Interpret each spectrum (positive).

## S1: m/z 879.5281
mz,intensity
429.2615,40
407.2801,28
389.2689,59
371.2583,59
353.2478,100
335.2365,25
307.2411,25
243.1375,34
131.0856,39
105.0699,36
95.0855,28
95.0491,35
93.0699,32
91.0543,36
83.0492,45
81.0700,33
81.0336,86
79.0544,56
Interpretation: By mass alone: 131.0856 C10H11+, 105.0699 C8H9+, 95.0855 C7H11+, 95.0491 C6H7O+, 93.0699 C7H9+, 91.0543 C7H7+, 83.0492 C5H7O+, 81.0700 C6H9+, 81.0336 C5H5O+, 79.0544 C6H7+. Often a marker: 91.0543 (benzyl or tropylium); isomers are possible. RT = 279 s

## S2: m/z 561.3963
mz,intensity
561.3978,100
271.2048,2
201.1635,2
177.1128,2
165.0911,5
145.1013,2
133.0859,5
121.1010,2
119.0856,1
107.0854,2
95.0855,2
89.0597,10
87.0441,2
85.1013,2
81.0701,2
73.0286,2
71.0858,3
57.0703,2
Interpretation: Tentatively Octaethylene glycol monododecyl ether, CCCCCCCCCCCCOCCOCCOCCOCCOCCOCCOCCOCCO or a related isomer (C28H58O9, [M+Na]+). This ion alone may not settle the call. RT = 361 s.
Fragment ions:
561.3978 precursor
271.2048 C19H27O+
201.1635 C15H21+
177.1128 C8H17O4+
165.0911 C10H13O2+
145.1013 C11H13+
121.1010 C9H13+
119.0856 C9H11+
107.0854 C8H11+
95.0855 C7H11+
89.0597 C4H9O2+
87.0441 C4H7O2+
85.1013 C6H13+
81.0701 C6H9+
73.0286 C3H5O2+
71.0858 C5H11+
57.0703 C4H9+

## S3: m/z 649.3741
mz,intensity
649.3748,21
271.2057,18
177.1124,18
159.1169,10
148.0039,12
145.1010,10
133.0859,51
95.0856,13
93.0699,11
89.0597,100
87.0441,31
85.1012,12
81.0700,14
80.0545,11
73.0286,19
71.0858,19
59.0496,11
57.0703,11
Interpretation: [M+Na]+ of C30H58O13; best candidate, uncertain: CCCCCCCCCC(=O)OCCOCCOCCOCCOCCOCCOCCOCCOCCOCC(=O)O. This scan alone may not settle the call. RT = 360 s.
Fragment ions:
649.3748 precursor
271.2057 C19H27O+
177.1124 C8H17O4+
159.1169 C12H15+
145.1010 C11H13+
95.0856 C7H11+
93.0699 C7H9+
89.0597 C4H9O2+
87.0441 C4H7O2+
85.1012 C6H13+
81.0700 C6H9+
73.0286 C3H5O2+
71.0858 C5H11+
59.0496 C3H7O+
57.0703 C4H9+
Structure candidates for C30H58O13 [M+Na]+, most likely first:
CCCCCCCCCC(=O)OCCOCCOCCOCCOCCOCCOCCOCCOCCOCC(=O)O, p=0.60
none of these, p=0.40

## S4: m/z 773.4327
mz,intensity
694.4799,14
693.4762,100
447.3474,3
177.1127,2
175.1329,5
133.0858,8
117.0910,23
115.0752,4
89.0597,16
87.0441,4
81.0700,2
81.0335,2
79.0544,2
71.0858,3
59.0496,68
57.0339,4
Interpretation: Precursor loses SO3 to 693.4762. By mass alone: 117.0910 C6H13O2+, 89.0597 C4H9O2+, 59.0496 C3H7O+. Often a marker: 89.0597 (polyethylene glycol unit); isomers are possible. RT = 365 s

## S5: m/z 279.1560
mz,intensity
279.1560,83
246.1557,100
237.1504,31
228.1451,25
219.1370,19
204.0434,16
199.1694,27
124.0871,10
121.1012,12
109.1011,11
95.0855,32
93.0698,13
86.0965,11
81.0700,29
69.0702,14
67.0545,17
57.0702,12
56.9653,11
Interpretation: By mass alone: 121.1012 C9H13+, 109.1011 C8H13+, 95.0855 C7H11+, 93.0698 C7H9+, 86.0965 C5H12N+, 81.0700 C6H9+, 69.0702 C5H9+, 67.0545 C5H7+, 57.0702 C4H9+. RT = 352 s

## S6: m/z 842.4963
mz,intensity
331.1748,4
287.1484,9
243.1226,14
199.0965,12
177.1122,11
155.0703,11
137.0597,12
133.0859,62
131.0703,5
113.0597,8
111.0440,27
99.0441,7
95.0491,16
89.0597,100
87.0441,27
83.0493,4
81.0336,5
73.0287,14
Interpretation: Best ion formula, uncertain: C36H76NO20+. This ion alone may not settle the call. RT = 185 s.
Fragment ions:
287.1484 C14H23O6+
243.1226 C12H19O5+
199.0965 C10H15O4+
177.1122 C8H17O4+
155.0703 C8H11O3+
137.0597 C8H9O2+
131.0703 C6H11O3+
113.0597 C6H9O2+
111.0440 C6H7O2+
99.0441 C5H7O2+
95.0491 C6H7O+
89.0597 C4H9O2+
87.0441 C4H7O2+
83.0493 C5H7O+
81.0336 C5H5O+
73.0287 C3H5O2+

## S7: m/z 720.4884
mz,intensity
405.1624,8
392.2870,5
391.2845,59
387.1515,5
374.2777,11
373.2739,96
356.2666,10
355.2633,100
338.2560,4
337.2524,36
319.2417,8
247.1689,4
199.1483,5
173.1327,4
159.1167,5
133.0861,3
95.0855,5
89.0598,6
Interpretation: By mass alone: 159.1167 C12H15+, 89.0598 C4H9O2+. RT = 322 s

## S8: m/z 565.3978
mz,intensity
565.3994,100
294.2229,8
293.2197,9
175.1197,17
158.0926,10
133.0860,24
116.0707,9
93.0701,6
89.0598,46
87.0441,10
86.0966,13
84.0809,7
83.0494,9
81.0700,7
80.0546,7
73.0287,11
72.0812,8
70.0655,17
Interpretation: Likely Arg-CA, CC(CCC(=O)NC(CCCNC(=N)N)C(=O)O)C1CCC2C3C(O)CC4CC(O)CCC4(C)C3CC(O)C12C or a close isomer (C30H52N4O6, [M+H]+). Likely class: Steroids and steroid derivatives. RT = 263 s.
Fragment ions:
565.3994 precursor
294.2229 C21H28N+
175.1197 C6H15N4O2+
158.0926 C6H12N3O2+
116.0707 C5H10NO2+
93.0701 C7H9+
87.0441 C4H7O2+
86.0966 C5H12N+
84.0809 C5H10N+
83.0494 C5H7O+
81.0700 C6H9+
73.0287 C3H5O2+
72.0812 C4H10N+
70.0655 C4H8N+

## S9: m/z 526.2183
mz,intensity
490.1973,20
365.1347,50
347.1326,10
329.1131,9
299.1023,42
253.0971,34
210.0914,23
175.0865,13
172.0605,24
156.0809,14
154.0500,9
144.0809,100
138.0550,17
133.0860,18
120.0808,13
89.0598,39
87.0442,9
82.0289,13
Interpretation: Best ion formula, uncertain: C27H32N3O8+. RT = 220 s.
Fragment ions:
490.1973 C27H28N3O6+ (2 H2O lost)
365.1347 C17H21N2O7+ (C10H11NO lost)
347.1326 C13H21N3O8+•
329.1131 C17H17N2O5+ (C10H15NO3 lost)
299.1023 C16H15N2O4+
253.0971 C15H13N2O2+
210.0914 C14H12NO+
175.0865 C10H11N2O+
172.0605 C7H10NO4+
156.0809 C11H10N+
154.0500 C7H8NO3+
144.0809 C10H10N+
138.0550 C7H8NO2+
120.0808 C8H10N+
87.0442 C4H7O2+
82.0289 C4H4NO+

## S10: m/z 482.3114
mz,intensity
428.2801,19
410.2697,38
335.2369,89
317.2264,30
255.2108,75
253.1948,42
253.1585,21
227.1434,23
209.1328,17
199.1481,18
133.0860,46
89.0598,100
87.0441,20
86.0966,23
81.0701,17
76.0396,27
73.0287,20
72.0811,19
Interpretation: Ion C26H44NO7+, likely [M+H]+ of C26H43NO7; structure open. Likely class: Steroids and steroid derivatives. RT = 245 s.
Fragment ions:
428.2801 C26H38NO4+ (3 H2O lost)
410.2697 C26H36NO3+ (H8O4 lost)
335.2369 C24H31O+ (C2H13NO6 lost)
317.2264 C24H29+ (C2H15NO7 lost)
255.2108 C19H27+
253.1948 C19H25+
253.1585 C18H21O+
227.1434 C16H19O+
209.1328 C16H17+
199.1481 C15H19+
87.0441 C4H7O2+
86.0966 C5H12N+
81.0701 C6H9+
76.0396 C2H6NO2+
73.0287 C3H5O2+
72.0811 C4H10N+

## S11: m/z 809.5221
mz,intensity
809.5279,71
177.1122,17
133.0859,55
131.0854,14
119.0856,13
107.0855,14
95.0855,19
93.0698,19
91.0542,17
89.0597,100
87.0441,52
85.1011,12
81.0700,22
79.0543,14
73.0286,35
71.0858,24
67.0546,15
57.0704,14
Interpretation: Tentatively CCCCCCCCCCCCCOCCOCCOCCOCCOCCOCCOCCOCCOCCOCCOCCOCCOCC(=O)O or a related isomer (C39H78O15, [M+Na]+). Likely class: Carboxylic acids and derivatives. This ion alone may not settle the call. RT = 426 s.
Fragment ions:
809.5279 precursor
177.1122 C8H17O4+
131.0854 C10H11+
119.0856 C9H11+
107.0855 C8H11+
95.0855 C7H11+
93.0698 C7H9+
91.0542 C7H7+
89.0597 C4H9O2+
87.0441 C4H7O2+
85.1011 C6H13+
81.0700 C6H9+
79.0543 C6H7+
73.0286 C3H5O2+
71.0858 C5H11+
67.0546 C5H7+
57.0704 C4H9+

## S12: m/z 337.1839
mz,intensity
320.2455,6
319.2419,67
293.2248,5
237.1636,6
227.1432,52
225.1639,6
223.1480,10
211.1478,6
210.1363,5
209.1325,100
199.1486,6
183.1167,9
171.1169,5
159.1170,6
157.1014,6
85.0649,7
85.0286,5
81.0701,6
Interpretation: By mass alone: 171.1169 C13H15+, 159.1170 C12H15+, 157.1014 C12H13+, 85.0649 C5H9O+, 81.0701 C6H9+. RT = 296 s

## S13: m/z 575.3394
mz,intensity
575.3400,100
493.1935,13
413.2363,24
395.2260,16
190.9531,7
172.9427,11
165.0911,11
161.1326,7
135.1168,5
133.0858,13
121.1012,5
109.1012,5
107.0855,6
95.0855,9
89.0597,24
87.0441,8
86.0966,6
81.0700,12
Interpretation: By mass alone: 161.1326 C12H17+, 135.1168 C10H15+, 121.1012 C9H13+, 109.1012 C8H13+, 107.0855 C8H11+, 95.0855 C7H11+, 89.0597 C4H9O2+, 87.0441 C4H7O2+, 86.0966 C5H12N+, 81.0700 C6H9+. Often a marker: 89.0597 (polyethylene glycol unit), 86.0966 (leucine or isoleucine immonium); isomers are possible. RT = 300 s

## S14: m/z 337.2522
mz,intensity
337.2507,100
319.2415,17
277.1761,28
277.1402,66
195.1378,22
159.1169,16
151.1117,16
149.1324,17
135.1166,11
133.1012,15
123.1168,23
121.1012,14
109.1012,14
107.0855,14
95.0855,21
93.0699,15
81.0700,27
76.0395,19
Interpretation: Composition C24H33O+; not identified further. This ion alone may not settle the call. RT = 347 s.
Fragment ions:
337.2507 precursor
319.2415 C24H31+ (H2O lost)
159.1169 C12H15+ (C12H18O lost)
151.1117 C10H15O+ (C14H18 lost)
149.1324 C11H17+ (C13H16O lost)
135.1166 C10H15+
123.1168 C9H15+
121.1012 C9H13+
109.1012 C8H13+
107.0855 C8H11+
95.0855 C7H11+
93.0699 C7H9+
81.0700 C6H9+

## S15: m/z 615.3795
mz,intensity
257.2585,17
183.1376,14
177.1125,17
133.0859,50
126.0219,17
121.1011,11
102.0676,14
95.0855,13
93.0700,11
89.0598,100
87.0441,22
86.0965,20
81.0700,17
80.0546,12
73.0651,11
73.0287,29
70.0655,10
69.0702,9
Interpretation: By mass alone: 121.1011 C9H13+, 95.0855 C7H11+, 93.0700 C7H9+, 89.0598 C4H9O2+, 87.0441 C4H7O2+, 86.0965 C5H12N+, 81.0700 C6H9+, 73.0651 C4H9O+, 73.0287 C3H5O2+, 70.0655 C4H8N+, 69.0702 C5H9+. Often a marker: 89.0598 (polyethylene glycol unit), 86.0965 (leucine or isoleucine immonium); isomers are possible. RT = 288 s

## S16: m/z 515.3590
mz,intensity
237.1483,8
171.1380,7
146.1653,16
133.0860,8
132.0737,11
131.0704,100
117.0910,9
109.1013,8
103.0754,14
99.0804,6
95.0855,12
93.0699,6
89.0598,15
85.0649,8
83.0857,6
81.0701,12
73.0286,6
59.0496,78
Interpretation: By mass alone: 146.1653 C7H20N3+, 131.0704 C6H11O3+, 117.0910 C6H13O2+, 109.1013 C8H13+, 103.0754 C5H11O2+, 99.0804 C6H11O+, 95.0855 C7H11+, 93.0699 C7H9+, 89.0598 C4H9O2+, 85.0649 C5H9O+, 83.0857 C6H11+, 81.0701 C6H9+, 73.0286 C3H5O2+, 59.0496 C3H7O+. Tentative formulas, best first: C28H51O8+ 0.18; C29H47N4O4+ 0.14. RT = 274 s

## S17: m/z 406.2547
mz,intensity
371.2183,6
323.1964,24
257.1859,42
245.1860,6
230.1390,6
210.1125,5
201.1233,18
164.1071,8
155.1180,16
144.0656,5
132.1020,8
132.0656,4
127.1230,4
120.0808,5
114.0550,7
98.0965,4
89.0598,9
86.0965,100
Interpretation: Best ion formula, uncertain: C18H36N3O7+. RT = 191 s.
Fragment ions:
371.2183 C18H31N2O6+ (H2O + NH3 lost)
323.1964 C17H27N2O4+ (CH9NO3 lost)
257.1859 C13H25N2O3+ (C5H11NO4 lost)
245.1860 C12H25N2O3+ (C6H11NO4 lost)
230.1390 C11H20NO4+ (C7H16N2O3 lost)
210.1125 C11H16NO3+ (C7H20N2O4 lost)
201.1233 C9H17N2O3+
164.1071 C10H14NO+
155.1180 C8H15N2O+
144.0656 C6H10NO3+
132.1020 C6H14NO2+
132.0656 C5H10NO3+
127.1230 C7H15N2+
120.0808 C8H10N+
114.0550 C5H8NO2+
98.0965 C6H12N+
89.0598 C4H9O2+
86.0965 C5H12N+

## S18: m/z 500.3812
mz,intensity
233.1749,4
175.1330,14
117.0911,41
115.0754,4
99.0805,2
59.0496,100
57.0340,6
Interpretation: Likely PPG (8), CC(O)COC(C)COC(C)COC(C)COC(C)COC(C)COC(C)COC(C)CO (C24H50O9, [M+NH4]+). Likely class: Organooxygen compounds. RT = 273 s.
Fragment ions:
233.1749 C12H25O4+
175.1330 C9H19O3+
117.0911 C6H13O2+
59.0496 C3H7O+
57.0340 C3H5O+
Structure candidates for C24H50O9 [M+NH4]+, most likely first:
PPG (8), CC(O)COC(C)COC(C)COC(C)COC(C)COC(C)COC(C)COC(C)CO, p=0.72
CC(O)COC(C)COC(C)COC(C)COCC(C)OCC(C)OCC(C)OCC(C)O, p=0.06
none of these, p=0.22

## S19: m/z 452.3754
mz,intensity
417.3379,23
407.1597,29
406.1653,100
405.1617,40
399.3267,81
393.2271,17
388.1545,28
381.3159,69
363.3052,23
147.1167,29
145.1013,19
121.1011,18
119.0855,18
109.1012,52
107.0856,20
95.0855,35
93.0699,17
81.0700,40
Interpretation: Precursor loses H2O + NH3 to 417.3379. By mass alone: 147.1167 C11H15+, 145.1013 C11H13+, 121.1011 C9H13+, 119.0855 C9H11+, 109.1012 C8H13+, 107.0856 C8H11+, 95.0855 C7H11+, 93.0699 C7H9+, 81.0700 C6H9+. RT = 327 s

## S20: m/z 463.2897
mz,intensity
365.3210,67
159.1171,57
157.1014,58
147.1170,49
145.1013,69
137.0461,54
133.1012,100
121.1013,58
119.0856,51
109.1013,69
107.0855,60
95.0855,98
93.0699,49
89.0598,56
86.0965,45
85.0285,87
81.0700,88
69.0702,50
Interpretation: By mass alone: 159.1171 C12H15+, 157.1014 C12H13+, 147.1170 C11H15+, 145.1013 C11H13+, 121.1013 C9H13+, 119.0856 C9H11+, 109.1013 C8H13+, 107.0855 C8H11+, 95.0855 C7H11+, 93.0699 C7H9+, 89.0598 C4H9O2+, 86.0965 C5H12N+, 85.0285 C4H5O2+, 81.0700 C6H9+, 69.0702 C5H9+. Often a marker: 89.0598 (polyethylene glycol unit), 86.0965 (leucine or isoleucine immonium); isomers are possible. RT = 273 s

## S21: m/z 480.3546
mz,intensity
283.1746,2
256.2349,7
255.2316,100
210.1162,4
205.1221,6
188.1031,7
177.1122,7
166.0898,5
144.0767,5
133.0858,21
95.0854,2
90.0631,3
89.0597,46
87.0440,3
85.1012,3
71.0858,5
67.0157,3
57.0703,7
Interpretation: Ion C24H50NO8+, likely [M+NH4]+ of C24H46O8; structure open. This scan alone may not settle the call. RT = 441 s.
Fragment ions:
255.2316 C16H31O2+
205.1221 C13H17O2+
177.1122 C8H17O4+
89.0597 C4H9O2+
71.0858 C5H11+
57.0703 C4H9+
Structure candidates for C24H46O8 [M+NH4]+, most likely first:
CCCCCCCCCCCC(=O)OCCOCCOCCOCCOCCOC(C)=O, p=0.32
CCCCCCCCCCCC(=O)OCCOCCOCCOCCOCCC(=O)OC, p=0.11
none of these, p=0.57

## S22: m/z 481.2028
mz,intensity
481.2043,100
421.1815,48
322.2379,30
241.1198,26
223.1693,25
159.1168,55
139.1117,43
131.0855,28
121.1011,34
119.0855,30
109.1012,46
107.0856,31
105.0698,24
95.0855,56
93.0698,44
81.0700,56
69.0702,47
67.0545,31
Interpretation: Precursor loses C2H4O2 to 421.1815. Tentative formulas, best first: C19H33N2O12+ 0.77. If right, neutral C19H32N2O12, [M+H]+. If C19H33N2O12+: fragments: 421.1815 C17H29N2O10+, 223.1693 C14H23O2+, 159.1168 C12H15+, 139.1117 C9H15O+, 131.0855 C10H11+, 121.1011 C9H13+, 119.0855 C9H11+, 109.1012 C8H13+, 107.0856 C8H11+, 105.0698 C8H9+, 95.0855 C7H11+, 93.0698 C7H9+, 81.0700 C6H9+, 69.0702 C5H9+, 67.0545 C5H7+. RT = 315 s

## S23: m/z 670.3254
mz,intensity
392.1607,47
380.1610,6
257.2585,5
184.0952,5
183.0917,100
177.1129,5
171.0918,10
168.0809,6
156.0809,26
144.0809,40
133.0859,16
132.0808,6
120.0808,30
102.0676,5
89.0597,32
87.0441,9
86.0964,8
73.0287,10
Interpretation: By mass alone: 171.0918 C11H11N2+, 156.0809 C11H10N+, 144.0809 C10H10N+, 132.0808 C9H10N+, 120.0808 C8H10N+, 89.0597 C4H9O2+, 87.0441 C4H7O2+, 86.0964 C5H12N+, 73.0287 C3H5O2+. Often a marker: 120.0808 (phenylalanine immonium), 89.0597 (polyethylene glycol unit); isomers are possible. RT = 287 s

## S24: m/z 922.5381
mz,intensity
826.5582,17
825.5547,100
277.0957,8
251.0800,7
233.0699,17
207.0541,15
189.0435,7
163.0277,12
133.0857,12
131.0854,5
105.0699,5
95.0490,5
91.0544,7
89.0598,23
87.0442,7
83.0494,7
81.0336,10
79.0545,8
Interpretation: By mass alone: 131.0854 C10H11+, 91.0544 C7H7+, 89.0598 C4H9O2+, 87.0442 C4H7O2+, 83.0494 C5H7O+, 81.0336 C5H5O+, 79.0545 C6H7+. Often a marker: 89.0598 (polyethylene glycol unit); isomers are possible. RT = 366 s

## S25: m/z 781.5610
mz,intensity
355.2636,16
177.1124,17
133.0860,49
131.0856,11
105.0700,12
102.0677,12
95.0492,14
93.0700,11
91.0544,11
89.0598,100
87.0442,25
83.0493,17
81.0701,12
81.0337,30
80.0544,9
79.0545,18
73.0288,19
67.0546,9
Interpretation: Best ion formula, uncertain: C48H77O8+. This ion alone may not settle the call. RT = 260 s.
Fragment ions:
355.2636 C24H35O2+
131.0856 C10H11+
105.0700 C8H9+
95.0492 C6H7O+
93.0700 C7H9+
91.0544 C7H7+
87.0442 C4H7O2+
83.0493 C5H7O+
81.0701 C6H9+
81.0337 C5H5O+
79.0545 C6H7+
73.0288 C3H5O2+
67.0546 C5H7+

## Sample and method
Organism: Homo sapiens
Instrument: Q Exactive
Study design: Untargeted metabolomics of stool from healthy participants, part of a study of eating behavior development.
Extract: ethanol-water (9:1)
Material: stool
Clinical group: healthy
Method: C18 RP-UHPLC, Q Exactive, positive mode
Dataset: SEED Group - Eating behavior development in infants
